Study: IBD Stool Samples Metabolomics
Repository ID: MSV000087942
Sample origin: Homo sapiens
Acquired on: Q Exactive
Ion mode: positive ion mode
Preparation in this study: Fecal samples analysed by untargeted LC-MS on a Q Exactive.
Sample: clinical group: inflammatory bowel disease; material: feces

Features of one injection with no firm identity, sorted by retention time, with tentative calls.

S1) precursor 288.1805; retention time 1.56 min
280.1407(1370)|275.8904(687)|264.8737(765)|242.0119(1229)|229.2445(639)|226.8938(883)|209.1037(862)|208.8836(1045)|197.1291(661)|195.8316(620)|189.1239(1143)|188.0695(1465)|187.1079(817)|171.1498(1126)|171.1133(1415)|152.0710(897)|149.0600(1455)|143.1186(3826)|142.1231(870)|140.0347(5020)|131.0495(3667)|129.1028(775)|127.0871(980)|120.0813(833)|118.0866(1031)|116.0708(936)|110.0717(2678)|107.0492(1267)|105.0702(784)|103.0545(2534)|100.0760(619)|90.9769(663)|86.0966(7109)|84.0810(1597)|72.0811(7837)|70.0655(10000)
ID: Ion formula probably C14H26NO5+. A better scan would help confirm this. Confidence 0.75.
Assigned peaks: 70.0655 C4H8N+; 72.0811 C4H10N+; 84.0810 C5H10N+; 86.0966 C5H12N+; 100.0760 C5H10NO+; 103.0545 C8H7+; 105.0702 C8H9+; 107.0492 C7H7O+; 116.0708 C5H10NO2+; 118.0866 C5H12NO2+; 120.0813 C8H10N+; 131.0495 C9H7O+; 140.0347 C6H6NO3+; 142.1231 C8H16NO+; 149.0600 C9H9O2+; 152.0710 C8H10NO2+

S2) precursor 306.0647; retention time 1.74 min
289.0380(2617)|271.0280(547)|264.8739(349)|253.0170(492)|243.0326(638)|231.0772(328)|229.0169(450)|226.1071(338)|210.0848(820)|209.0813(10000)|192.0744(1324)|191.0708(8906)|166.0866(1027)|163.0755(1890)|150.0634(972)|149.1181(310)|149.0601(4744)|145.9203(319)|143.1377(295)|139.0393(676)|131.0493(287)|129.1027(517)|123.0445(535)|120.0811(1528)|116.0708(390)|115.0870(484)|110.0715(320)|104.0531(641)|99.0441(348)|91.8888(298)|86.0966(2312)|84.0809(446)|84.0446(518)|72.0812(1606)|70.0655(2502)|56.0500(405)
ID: Mass differences fit NH3 to 289.0380. Small ions: 166.0866 C9H12NO2+, 139.0393 C7H7O3+, 123.0445 C7H7O2+, 120.0811 C8H10N+, 86.0966 C5H12N+, 84.0446 C4H6NO+, 72.0812 C4H10N+, 70.0655 C4H8N+. Candidate ion formulas, none certain: C11H16NO7S+ 0.39.

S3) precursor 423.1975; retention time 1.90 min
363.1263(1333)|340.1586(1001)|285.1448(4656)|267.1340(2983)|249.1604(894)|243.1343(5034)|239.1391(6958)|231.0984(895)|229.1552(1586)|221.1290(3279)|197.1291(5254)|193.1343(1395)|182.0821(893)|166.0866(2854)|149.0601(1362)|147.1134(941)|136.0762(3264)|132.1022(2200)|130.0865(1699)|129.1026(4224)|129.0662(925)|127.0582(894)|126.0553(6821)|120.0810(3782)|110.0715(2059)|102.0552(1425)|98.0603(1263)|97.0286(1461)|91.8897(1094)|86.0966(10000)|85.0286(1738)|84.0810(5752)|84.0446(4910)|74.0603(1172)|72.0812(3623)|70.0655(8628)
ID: Likely formula C17H30N2O10 ([M+H]+, ion C17H31N2O10+). Confidence 0.75.
Assigned peaks: 70.0655 C4H8N+; 72.0812 C4H10N+; 74.0603 C3H8NO+; 84.0446 C4H6NO+; 84.0810 C5H10N+; 85.0286 C4H5O2+; 86.0966 C5H12N+; 97.0286 C5H5O2+; 98.0603 C5H8NO+; 102.0552 C4H8NO2+; 120.0810 C8H10N+; 126.0553 C6H8NO2+; 129.0662 C5H9N2O2+; 129.1026 C6H13N2O+; 130.0865 C6H12NO2+; 132.1022 C6H14NO2+; 136.0762 C8H10NO+; 147.1134 C6H15N2O2+; 149.0601 C9H9O2+; 166.0866 C9H12NO2+; 182.0821 C9H12NO3+; 193.1343 C11H17N2O+; 197.1291 C10H17N2O2+; 221.1290 C12H17N2O2+; 229.1552 C11H21N2O3+; 231.0984 C9H15N2O5+; 239.1391 C12H19N2O3+; 243.1343 C11H19N2O4+; 249.1604 C14H21N2O2+; 285.1448 C13H21N2O5+

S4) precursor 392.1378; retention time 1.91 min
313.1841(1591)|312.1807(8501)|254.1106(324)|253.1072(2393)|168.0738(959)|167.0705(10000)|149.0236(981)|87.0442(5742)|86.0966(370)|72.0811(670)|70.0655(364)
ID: Mass differences fit SO3 to 312.1807. Candidate ion formulas, none certain: C16H26NO8S+ 0.56. Assuming C16H26NO8S+: assigned ions: 312.1807 C16H26NO5+, 253.1072 C13H17O5+, 167.0705 C9H11O3+, 149.0236 C8H5O3+, 87.0442 C4H7O2+.

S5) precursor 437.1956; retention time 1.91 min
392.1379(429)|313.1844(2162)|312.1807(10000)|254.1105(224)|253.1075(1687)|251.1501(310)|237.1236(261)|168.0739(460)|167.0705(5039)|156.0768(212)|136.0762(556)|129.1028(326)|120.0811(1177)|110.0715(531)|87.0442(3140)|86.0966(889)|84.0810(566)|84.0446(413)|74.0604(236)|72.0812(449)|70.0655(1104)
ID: Small ions: 136.0762 C8H10NO+, 120.0811 C8H10N+, 110.0715 C5H8N3+, 87.0442 C4H7O2+, 86.0966 C5H12N+, 84.0810 C5H10N+, 70.0655 C4H8N+. Candidate ion formulas, none certain: C18H33N2O8S+ 0.29.

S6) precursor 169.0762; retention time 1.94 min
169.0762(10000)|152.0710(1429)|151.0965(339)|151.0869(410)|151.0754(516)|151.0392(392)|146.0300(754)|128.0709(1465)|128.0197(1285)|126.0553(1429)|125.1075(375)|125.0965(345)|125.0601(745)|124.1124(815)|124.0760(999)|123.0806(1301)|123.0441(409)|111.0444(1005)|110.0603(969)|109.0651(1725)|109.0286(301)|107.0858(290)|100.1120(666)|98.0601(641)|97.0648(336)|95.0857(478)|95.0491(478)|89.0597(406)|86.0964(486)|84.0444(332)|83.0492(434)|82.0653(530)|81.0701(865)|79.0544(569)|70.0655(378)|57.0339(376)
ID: Small ions: 107.0858 C8H11+, 95.0857 C7H11+, 81.0701 C6H9+, 79.0544 C6H7+.

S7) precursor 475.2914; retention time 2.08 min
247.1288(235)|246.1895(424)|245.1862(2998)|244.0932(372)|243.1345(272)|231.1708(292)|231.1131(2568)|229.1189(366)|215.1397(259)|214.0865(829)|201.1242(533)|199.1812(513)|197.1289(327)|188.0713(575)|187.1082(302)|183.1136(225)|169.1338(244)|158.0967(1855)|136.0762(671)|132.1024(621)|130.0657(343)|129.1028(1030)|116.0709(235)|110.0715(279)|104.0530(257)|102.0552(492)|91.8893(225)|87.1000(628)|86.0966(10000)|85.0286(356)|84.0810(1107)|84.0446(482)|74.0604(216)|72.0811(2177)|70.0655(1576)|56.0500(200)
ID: Small ions: 158.0967 C11H12N+, 136.0762 C8H10NO+, 132.1024 C6H14NO2+, 129.1028 C6H13N2O+, 86.0966 C5H12N+, 84.0810 C5H10N+, 72.0811 C4H10N+, 70.0655 C4H8N+. Candidate ion formulas, none certain: C25H39N4O5+ 0.13.

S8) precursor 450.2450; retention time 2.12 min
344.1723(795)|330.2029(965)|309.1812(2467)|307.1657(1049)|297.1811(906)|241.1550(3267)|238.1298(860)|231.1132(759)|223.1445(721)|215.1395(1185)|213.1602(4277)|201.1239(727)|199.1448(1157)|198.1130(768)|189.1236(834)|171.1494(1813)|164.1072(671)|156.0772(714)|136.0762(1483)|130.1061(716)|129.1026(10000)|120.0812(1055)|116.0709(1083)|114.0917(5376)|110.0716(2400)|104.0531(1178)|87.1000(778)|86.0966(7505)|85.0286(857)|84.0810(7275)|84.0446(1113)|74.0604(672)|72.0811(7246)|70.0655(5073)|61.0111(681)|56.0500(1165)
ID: Small ions: 171.1494 C9H19N2O+, 164.1072 C10H14NO+, 156.0772 C6H10N3O2+, 136.0762 C8H10NO+, 129.1026 C6H13N2O+, 120.0812 C8H10N+, 116.0709 C5H10NO2+, 114.0917 C6H12NO+, 110.0716 C5H8N3+, 86.0966 C5H12N+, 85.0286 C4H5O2+, 84.0810 C5H10N+, 84.0446 C4H6NO+, 74.0604 C3H8NO+, 72.0811 C4H10N+, 70.0655 C4H8N+, 56.0500 C3H6N+. Candidate ion formulas, none certain: C19H36N3O9+ 0.28.

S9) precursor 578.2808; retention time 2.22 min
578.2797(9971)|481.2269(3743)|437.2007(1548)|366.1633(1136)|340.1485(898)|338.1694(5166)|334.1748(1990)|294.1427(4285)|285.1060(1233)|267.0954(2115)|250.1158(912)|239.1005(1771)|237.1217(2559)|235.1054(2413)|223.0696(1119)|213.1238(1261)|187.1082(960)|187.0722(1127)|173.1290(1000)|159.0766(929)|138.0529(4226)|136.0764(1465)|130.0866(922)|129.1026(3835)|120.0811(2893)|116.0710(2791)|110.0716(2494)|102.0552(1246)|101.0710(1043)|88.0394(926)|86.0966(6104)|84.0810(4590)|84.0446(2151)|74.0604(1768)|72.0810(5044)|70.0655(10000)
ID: Likely formula C25H41N5O9 ([M+Na]+, ion C25H41N5NaO9+). Confidence 0.89.
Assigned peaks: 70.0655 C4H8N+; 72.0810 C4H10N+; 74.0604 C3H8NO+; 84.0446 C4H6NO+; 84.0810 C5H10N+; 86.0966 C5H12N+; 88.0394 C3H6NO2+; 101.0710 C4H9N2O+; 102.0552 C4H8NO2+; 110.0716 C5H8N3+; 116.0710 C5H10NO2+; 120.0811 C8H10N+; 129.1026 C6H13N2O+; 130.0866 C6H12NO2+; 136.0764 C8H10NO+; 138.0529 C5H9NNaO2+; 159.0766 C6H11N2O3+; 173.1290 C8H17N2O2+; 187.0722 C7H11N2O4+; 187.1082 C8H15N2O3+; 213.1238 C10H17N2O3+; 223.0696 C8H12N2NaO4+; 235.1054 C10H16N2NaO3+; 237.1217 C10H18N2NaO3+; 239.1005 C9H16N2NaO4+; 267.0954 C10H16N2NaO5+; 285.1060 C10H18N2NaO6+; 294.1427 C12H21N3NaO4+; 334.1748 C15H25N3NaO4+; 338.1694 C14H25N3NaO5+; 340.1485 C13H23N3NaO6+; 437.2007 C18H30N4NaO7+; 481.2269 C20H34N4NaO8+ (loss of C5H7NO); 578.2797 C25H41N5NaO9+ (precursor)

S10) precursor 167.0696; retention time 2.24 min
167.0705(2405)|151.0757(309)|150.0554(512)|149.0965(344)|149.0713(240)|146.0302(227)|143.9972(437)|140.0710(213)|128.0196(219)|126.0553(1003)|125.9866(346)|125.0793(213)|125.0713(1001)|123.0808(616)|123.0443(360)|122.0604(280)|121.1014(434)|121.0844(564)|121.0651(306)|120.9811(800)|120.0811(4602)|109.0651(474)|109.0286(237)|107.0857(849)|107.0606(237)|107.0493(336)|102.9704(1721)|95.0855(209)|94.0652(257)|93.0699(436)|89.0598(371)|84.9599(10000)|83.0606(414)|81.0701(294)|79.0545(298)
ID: Small ions: 126.0553 C6H8NO2+, 125.0713 C6H9N2O+, 123.0808 C8H11O+, 107.0857 C8H11+.

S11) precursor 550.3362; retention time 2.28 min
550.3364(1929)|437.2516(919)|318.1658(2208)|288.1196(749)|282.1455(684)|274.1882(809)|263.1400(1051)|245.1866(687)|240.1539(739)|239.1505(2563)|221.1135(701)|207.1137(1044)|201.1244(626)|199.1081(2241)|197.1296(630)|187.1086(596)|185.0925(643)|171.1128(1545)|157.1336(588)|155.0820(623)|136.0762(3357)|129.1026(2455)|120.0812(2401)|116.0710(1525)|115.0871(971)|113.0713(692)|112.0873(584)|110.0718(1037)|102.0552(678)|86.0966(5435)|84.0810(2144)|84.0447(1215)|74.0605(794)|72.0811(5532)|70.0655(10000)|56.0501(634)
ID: Small ions: 171.1128 C8H15N2O2+, 157.1336 C8H17N2O+, 155.0820 C7H11N2O2+, 136.0762 C8H10NO+, 129.1026 C6H13N2O+, 120.0812 C8H10N+, 116.0710 C5H10NO2+, 115.0871 C5H11N2O+, 113.0713 C5H9N2O+, 112.0873 C5H10N3+, 110.0718 C5H8N3+, 102.0552 C4H8NO2+, 86.0966 C5H12N+, 84.0810 C5H10N+, 84.0447 C4H6NO+, 74.0605 C3H8NO+, 72.0811 C4H10N+, 70.0655 C4H8N+, 56.0501 C3H6N+.

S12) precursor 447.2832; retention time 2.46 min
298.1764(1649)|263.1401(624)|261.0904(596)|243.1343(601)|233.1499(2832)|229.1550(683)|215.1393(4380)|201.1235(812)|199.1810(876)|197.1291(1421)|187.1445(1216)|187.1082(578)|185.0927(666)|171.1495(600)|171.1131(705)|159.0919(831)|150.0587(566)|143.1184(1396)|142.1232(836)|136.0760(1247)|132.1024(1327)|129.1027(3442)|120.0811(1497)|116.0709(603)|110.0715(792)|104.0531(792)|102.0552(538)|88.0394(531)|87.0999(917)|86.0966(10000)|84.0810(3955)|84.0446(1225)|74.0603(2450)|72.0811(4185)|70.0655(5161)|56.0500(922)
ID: Likely formula C20H38N4O7 ([M+H]+, ion C20H39N4O7+). Confidence 0.84.
Assigned peaks: 56.0500 C3H6N+; 70.0655 C4H8N+; 72.0811 C4H10N+; 74.0603 C3H8NO+; 84.0446 C4H6NO+; 84.0810 C5H10N+; 86.0966 C5H12N+; 88.0394 C3H6NO2+; 102.0552 C4H8NO2+; 110.0715 C5H8N3+; 116.0709 C5H10NO2+; 120.0811 C8H10N+; 129.1027 C6H13N2O+; 132.1024 C6H14NO2+; 136.0760 C8H10NO+; 142.1232 C8H16NO+; 143.1184 C7H15N2O+; 159.0919 C10H11N2+; 171.1131 C8H15N2O2+; 171.1495 C9H19N2O+; 185.0927 C8H13N2O3+; 187.1082 C8H15N2O3+; 187.1445 C9H19N2O2+; 197.1291 C10H17N2O2+; 199.1810 C11H23N2O+; 201.1235 C9H17N2O3+; 215.1393 C10H19N2O3+; 229.1550 C11H21N2O3+; 233.1499 C10H21N2O4+; 243.1343 C11H19N2O4+; 298.1764 C14H24N3O4+

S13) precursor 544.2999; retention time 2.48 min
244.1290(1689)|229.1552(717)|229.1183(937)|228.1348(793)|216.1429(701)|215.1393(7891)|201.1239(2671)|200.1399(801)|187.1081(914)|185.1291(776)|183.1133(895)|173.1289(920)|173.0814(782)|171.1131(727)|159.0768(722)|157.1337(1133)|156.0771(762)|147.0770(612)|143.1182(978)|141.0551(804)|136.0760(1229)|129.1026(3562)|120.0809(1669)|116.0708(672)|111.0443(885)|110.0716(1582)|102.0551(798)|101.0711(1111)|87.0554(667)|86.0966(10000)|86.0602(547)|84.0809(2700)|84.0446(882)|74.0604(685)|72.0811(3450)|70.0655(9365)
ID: Likely formula C24H41N5O9 ([M+H]+, ion C24H42N5O9+). Confidence 0.70.
Assigned peaks: 70.0655 C4H8N+; 72.0811 C4H10N+; 74.0604 C3H8NO+; 84.0446 C4H6NO+; 84.0809 C5H10N+; 86.0602 C4H8NO+; 86.0966 C5H12N+; 87.0554 C3H7N2O+; 101.0711 C4H9N2O+; 102.0551 C4H8NO2+; 110.0716 C5H8N3+; 111.0443 C6H7O2+; 116.0708 C5H10NO2+; 120.0809 C8H10N+; 129.1026 C6H13N2O+; 136.0760 C8H10NO+; 141.0551 C7H9O3+; 143.1182 C7H15N2O+; 147.0770 C5H11N2O3+; 156.0771 C6H10N3O2+; 157.1337 C8H17N2O+; 159.0768 C6H11N2O3+; 171.1131 C8H15N2O2+; 173.0814 C8H13O4+; 173.1289 C8H17N2O2+; 183.1133 C9H15N2O2+; 185.1291 C9H17N2O2+; 187.1081 C8H15N2O3+; 200.1399 C9H18N3O2+; 201.1239 C9H17N2O3+; 215.1393 C10H19N2O3+; 228.1348 C10H18N3O3+; 229.1183 C10H17N2O4+; 229.1552 C11H21N2O3+; 244.1290 C10H18N3O4+

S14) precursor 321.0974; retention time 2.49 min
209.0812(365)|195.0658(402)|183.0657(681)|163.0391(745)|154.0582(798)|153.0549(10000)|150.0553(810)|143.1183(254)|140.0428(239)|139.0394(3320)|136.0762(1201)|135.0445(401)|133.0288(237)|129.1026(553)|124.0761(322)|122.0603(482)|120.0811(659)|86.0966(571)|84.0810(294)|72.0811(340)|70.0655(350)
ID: Small ions: 153.0549 C8H9O3+, 139.0394 C7H7O3+, 136.0762 C8H10NO+, 129.1026 C6H13N2O+, 120.0811 C8H10N+, 86.0966 C5H12N+.

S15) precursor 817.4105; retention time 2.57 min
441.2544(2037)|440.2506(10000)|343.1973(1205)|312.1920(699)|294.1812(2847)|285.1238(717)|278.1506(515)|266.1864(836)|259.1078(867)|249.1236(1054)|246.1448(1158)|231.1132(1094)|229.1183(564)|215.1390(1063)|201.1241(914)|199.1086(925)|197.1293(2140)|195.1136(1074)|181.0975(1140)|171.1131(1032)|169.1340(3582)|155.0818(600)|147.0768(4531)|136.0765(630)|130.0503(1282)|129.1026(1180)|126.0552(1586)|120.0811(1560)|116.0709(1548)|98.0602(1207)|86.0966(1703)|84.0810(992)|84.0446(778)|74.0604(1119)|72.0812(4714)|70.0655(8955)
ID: Ion formula probably C38H57N8O12+. Another ion of the same compound would help confirm this. Confidence 0.71.
Assigned peaks: 70.0655 C4H8N+; 72.0812 C4H10N+; 74.0604 C3H8NO+; 84.0446 C4H6NO+; 84.0810 C5H10N+; 86.0966 C5H12N+; 98.0602 C5H8NO+; 116.0709 C5H10NO2+; 120.0811 C8H10N+; 126.0552 C6H8NO2+; 129.1026 C6H13N2O+; 130.0503 C5H8NO3+; 136.0765 C8H10NO+; 147.0768 C5H11N2O3+; 155.0818 C7H11N2O2+; 169.1340 C9H17N2O+; 171.1131 C8H15N2O2+; 181.0975 C9H13N2O2+; 195.1136 C10H15N2O2+; 197.1293 C10H17N2O2+; 199.1086 C9H15N2O3+; 201.1241 C9H17N2O3+; 215.1390 C10H19N2O3+; 229.1183 C10H17N2O4+; 231.1132 C13H15N2O2+; 246.1448 C10H20N3O4+; 249.1236 C13H17N2O3+; 259.1078 C14H15N2O3+; 266.1864 C14H24N3O2+; 278.1506 C14H20N3O3+; 285.1238 C16H17N2O3+; 294.1812 C15H24N3O3+; 312.1920 C15H26N3O4+

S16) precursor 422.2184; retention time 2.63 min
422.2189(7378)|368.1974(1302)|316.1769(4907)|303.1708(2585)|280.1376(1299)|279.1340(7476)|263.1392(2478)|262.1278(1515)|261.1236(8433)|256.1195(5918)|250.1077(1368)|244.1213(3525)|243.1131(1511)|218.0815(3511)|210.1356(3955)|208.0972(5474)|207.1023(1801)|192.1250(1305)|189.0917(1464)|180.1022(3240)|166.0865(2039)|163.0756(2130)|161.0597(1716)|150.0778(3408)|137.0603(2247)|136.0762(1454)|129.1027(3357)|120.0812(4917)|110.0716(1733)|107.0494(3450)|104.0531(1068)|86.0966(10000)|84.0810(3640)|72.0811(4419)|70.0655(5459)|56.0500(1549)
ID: Composition C22H32NO7+; not identified further. A better scan would help confirm this. Confidence 0.90.
Assigned peaks: 107.0494 C7H7O+; 137.0603 C8H9O2+; 161.0597 C10H9O2+; 163.0756 C10H11O2+; 166.0865 C9H12NO2+; 180.1022 C10H14NO2+; 189.0917 C12H13O2+; 207.1023 C12H15O3+; 208.0972 C11H14NO3+; 218.0815 C12H12NO3+; 250.1077 C13H16NO4+; 316.1769 C15H26NO6+; 422.2189 C22H32NO7+ (precursor)
